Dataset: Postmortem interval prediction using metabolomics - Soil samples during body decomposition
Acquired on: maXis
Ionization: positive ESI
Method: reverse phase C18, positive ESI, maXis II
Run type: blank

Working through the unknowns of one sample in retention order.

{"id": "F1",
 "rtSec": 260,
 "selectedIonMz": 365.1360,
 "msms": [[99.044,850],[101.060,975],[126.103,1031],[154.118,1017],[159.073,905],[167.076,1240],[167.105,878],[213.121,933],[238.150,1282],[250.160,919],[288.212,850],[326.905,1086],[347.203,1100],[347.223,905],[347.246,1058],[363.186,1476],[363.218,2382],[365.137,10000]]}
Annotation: Ion formula C20H22NaO5+; adduct and structure open. Another ion of the same compound would help confirm this.

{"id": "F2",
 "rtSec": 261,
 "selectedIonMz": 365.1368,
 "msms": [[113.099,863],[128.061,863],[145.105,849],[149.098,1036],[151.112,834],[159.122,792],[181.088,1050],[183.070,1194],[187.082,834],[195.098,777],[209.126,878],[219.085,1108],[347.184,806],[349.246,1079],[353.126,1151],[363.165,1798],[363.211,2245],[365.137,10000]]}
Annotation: Tentative composition C20H22NaO5+. Another ion of the same compound would help confirm this.

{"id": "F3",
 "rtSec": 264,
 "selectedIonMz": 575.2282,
 "msms": [[123.073,558],[209.136,783,"C9H21O5+"],[227.127,674],[245.131,565],[259.094,522],[261.108,5176,"C13H18NaO4+"],[262.113,936],[307.195,558],[335.163,1327],[337.102,10000,"C18H18NaO5+"],[337.164,660],[337.194,776],[338.108,1914],[349.206,573],[365.128,2437],[366.121,587],[366.156,696],[391.205,551]]}
Annotation: Tentative composition C31H36NaO9+. This scan alone may not settle the call.

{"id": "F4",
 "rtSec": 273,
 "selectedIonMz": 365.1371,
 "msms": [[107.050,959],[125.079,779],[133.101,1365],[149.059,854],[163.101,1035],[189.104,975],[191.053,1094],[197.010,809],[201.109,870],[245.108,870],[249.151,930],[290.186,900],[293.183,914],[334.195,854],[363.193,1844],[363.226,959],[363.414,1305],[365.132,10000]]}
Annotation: Tentative composition C20H22NaO5+. Another ion of the same compound would help confirm this.

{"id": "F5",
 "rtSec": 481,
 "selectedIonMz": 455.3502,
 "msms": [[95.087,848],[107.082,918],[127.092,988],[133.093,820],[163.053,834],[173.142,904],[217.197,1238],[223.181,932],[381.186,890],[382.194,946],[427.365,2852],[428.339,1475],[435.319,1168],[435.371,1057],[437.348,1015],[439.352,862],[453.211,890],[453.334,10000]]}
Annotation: Tentative composition C30H47O3+.

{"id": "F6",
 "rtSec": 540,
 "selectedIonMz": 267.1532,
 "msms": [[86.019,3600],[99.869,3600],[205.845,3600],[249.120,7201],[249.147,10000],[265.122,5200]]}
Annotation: Tentative composition C13H24NaO4+. This scan alone may not settle the call.
